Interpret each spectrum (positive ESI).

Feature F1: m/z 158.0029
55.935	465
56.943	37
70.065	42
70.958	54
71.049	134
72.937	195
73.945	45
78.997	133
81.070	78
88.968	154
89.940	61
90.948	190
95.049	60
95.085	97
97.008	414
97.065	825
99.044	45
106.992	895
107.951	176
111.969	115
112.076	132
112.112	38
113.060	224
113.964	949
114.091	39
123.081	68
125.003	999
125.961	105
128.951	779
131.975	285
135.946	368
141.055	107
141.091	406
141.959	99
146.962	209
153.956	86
Reads as iron adduct ion (FeC5H10O2+). Estimated probability 0.97. Retention 45 s.

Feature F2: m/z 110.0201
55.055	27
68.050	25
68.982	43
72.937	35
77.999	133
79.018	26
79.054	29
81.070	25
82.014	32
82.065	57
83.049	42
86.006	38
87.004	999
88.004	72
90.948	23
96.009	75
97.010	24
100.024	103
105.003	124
Reads as magnesium adduct ion (MgC2H4N3O+). Estimated probability 0.91. Retention 46 s.

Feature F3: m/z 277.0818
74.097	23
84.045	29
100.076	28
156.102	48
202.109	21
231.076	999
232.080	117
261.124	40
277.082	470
Best ion formula, uncertain: C13H13N2O5+. A better scan would help confirm this. Estimated probability 0.78. Retention 46 s.
Assigned peaks: 277.082 C13H13N2O5+ (precursor) | 231.076 C12H11N2O3+ loss of CH2O2

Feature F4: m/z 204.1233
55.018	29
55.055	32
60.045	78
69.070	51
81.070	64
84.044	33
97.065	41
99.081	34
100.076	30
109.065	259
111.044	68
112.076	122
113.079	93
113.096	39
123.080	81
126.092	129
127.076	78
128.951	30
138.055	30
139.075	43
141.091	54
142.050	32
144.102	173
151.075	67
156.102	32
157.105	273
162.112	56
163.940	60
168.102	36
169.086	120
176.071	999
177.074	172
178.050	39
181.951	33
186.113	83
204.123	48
Best ion formula, uncertain: C9H18NO4+. Retention 47 s.

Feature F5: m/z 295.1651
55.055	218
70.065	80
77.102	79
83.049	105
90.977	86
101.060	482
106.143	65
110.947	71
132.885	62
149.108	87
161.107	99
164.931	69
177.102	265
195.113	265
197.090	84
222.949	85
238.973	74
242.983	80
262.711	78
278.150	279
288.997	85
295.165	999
Best ion formula, uncertain: C15H23N2O4+. A better scan would help confirm this. Estimated probability 0.79. Retention 47 s.
Assigned peaks: 295.165 C15H23N2O4+ (precursor) | 195.113 C10H15N2O2+ loss of C5H8O2 | 177.102 C10H13N2O+ loss of C5H10O3 | 161.107 C10H13N2+ loss of C5H10O4 | 149.108 C9H13N2+ loss of C6H10O4 | 101.060 C5H9O2+ loss of C10H14N2O2 | 83.049 C5H7O+ | 70.065 C4H8N+ | 55.055 C4H7+

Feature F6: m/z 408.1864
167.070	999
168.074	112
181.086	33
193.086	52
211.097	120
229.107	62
[M+NH4]+ of C17H26O10; a weak lead is COc1cc(CC(O)CO)cc(OC)c1OC1OC(CO)C(O)C(O)C1O or something close to it. Estimated probability 0.53. Retention 48 s.
Assigned peaks: 229.107 C11H17O5+ loss of C6H13NO5 | 211.097 C11H15O4+ loss of C6H15NO6 | 193.086 C11H13O3+ | 167.070 C9H11O3+
Candidates for C17H26O10 [M+NH4]+, with the chance of each: COc1cc(CC(O)CO)cc(OC)c1OC1OC(CO)C(O)C(O)C1O (0.53) | Todatriol glucoside, COc1cc(CC(O)COC2OC(CO)C(O)C(O)C2O)cc(O)c1OC (0.10) | COc1cc(CC(O)COC2OC(CO)C(O)C(O)C2O)cc(OC)c1O (0.06) | not listed (0.31)

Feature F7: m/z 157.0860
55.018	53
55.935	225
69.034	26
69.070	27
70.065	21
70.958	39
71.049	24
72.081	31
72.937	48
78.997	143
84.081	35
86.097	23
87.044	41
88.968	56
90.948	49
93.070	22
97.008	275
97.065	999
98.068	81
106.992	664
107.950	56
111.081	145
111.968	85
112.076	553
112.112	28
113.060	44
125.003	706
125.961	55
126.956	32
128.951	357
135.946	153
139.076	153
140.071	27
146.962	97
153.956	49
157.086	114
Likely formula C8H12O3 ([M+H]+, ion C8H13O3+). Some main peaks are unassigned, so the spectrum may be mixed. Retention 49 s.

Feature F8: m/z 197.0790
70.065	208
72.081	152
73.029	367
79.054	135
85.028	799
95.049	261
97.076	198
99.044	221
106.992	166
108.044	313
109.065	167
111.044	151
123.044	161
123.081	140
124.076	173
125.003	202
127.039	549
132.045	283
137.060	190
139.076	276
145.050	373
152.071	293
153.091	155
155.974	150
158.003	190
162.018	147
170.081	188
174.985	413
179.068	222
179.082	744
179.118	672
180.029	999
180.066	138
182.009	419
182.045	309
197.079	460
Precursor loses H2O to 179.068. Low-mass fragments fit 152.071 C8H10NO2+, 145.050 C6H9O4+, 127.039 C6H7O3+, 124.076 C7H10NO+, 123.081 C8H11O+, 123.044 C7H7O2+, 111.044 C6H7O2+, 109.065 C7H9O+, 99.044 C5H7O2+, 95.049 C6H7O+, 85.028 C4H5O2+, 73.029 C3H5O2+. No formula scored well. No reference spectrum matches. Retention 49 s.

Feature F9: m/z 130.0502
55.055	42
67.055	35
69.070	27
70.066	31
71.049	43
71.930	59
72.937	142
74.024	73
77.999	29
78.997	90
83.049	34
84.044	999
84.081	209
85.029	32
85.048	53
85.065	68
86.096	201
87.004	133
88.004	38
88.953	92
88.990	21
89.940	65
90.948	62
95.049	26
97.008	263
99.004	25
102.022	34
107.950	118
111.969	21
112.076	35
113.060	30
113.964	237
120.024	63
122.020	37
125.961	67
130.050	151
Likely formula C5H7NO3 ([M+H]+, ion C5H8NO3+). Retention 50 s.

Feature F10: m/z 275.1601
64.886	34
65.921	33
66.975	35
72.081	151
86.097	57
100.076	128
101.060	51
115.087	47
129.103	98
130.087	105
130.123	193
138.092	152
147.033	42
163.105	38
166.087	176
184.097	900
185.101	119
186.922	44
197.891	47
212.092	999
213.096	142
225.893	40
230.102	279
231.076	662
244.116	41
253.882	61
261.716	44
Best ion formula, uncertain: C12H23N2O5+. Estimated probability 0.86. Retention 51 s.
Assigned peaks: 230.102 C10H16NO5+ loss of C2H7N | 212.092 C10H14NO4+ loss of C2H9NO | 184.097 C9H14NO3+ loss of C3H9NO2 | 166.087 C9H12NO2+ loss of C3H11NO3 | 138.092 C8H12NO+ loss of C4H11NO4 | 130.123 C7H16NO+ loss of C5H7NO4 | 130.087 C6H12NO2+ loss of C6H11NO3 | 129.103 C6H13N2O+ loss of C6H10O4 | 115.087 C5H11N2O+ loss of C7H12O4 | 101.060 C5H9O2+ loss of C7H14N2O3 | 100.076 C5H10NO+ loss of C7H13NO4 | 86.097 C5H12N+ loss of C7H11NO5 | 72.081 C4H10N+

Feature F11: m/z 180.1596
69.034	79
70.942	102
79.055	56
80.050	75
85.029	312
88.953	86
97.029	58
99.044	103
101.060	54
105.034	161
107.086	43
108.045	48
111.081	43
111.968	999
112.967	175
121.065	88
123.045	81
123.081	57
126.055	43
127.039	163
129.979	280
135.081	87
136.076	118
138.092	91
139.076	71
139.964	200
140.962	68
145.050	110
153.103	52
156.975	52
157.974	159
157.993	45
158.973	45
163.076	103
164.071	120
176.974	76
Reads as inorganic or metal-containing ion. A better scan would help confirm this. Estimated probability 0.78. Retention 52 s.

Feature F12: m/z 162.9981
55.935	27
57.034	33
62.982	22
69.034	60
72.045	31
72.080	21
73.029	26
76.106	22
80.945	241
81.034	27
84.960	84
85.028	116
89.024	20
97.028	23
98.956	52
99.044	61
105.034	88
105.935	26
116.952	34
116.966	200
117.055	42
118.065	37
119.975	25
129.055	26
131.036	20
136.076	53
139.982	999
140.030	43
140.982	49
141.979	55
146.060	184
Reads as inorganic or metal-containing ion. Estimated probability 0.80. Retention 53 s.

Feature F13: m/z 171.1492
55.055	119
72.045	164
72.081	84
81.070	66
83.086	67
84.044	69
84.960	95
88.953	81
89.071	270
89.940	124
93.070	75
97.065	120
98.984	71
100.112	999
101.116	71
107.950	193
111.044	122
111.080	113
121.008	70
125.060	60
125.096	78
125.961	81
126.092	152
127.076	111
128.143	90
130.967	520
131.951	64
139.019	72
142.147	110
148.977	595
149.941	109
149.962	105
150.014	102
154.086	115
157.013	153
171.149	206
Best ion formula, uncertain: C9H19N2O+. Retention 53 s.

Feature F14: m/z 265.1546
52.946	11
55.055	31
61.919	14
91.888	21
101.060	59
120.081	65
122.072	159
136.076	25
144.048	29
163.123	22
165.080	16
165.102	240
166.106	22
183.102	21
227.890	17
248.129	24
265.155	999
Best ion formula, uncertain: C14H21N2O3+. A better scan would help confirm this. Estimated probability 0.79. Retention 53 s.
Assigned peaks: 265.155 C14H21N2O3+ (precursor) | 248.129 C14H18NO3+ loss of NH3 | 183.102 C10H15O3+ loss of C4H6N2 | 165.102 C9H13N2O+ loss of C5H8O2 | 163.123 C10H15N2+ loss of C4H6O3 | 136.076 C8H10NO+ loss of C6H11NO2 | 120.081 C8H10N+ loss of C6H11NO3 | 101.060 C5H9O2+ loss of C9H12N2O | 55.055 C4H7+

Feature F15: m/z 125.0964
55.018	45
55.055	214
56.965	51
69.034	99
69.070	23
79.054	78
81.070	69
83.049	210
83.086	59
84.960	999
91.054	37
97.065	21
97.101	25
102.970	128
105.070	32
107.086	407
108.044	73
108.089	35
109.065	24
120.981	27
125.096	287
Best ion formula, uncertain: C8H13O+. Possibly formed in the source. Some main peaks are unassigned, so the spectrum may be mixed. Retention 54 s.

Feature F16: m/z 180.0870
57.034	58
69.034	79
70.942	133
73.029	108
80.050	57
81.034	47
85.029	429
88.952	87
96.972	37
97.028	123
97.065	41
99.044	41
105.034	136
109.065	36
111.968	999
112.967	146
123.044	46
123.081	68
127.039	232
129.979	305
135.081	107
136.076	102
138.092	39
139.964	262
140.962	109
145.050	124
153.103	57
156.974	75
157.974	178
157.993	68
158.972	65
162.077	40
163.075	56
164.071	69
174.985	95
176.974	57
Likely formula C6H10O5 ([M+NH4]+, ion C6H14NO5+). Some main peaks are unassigned, so the spectrum may be mixed. Retention 55 s.

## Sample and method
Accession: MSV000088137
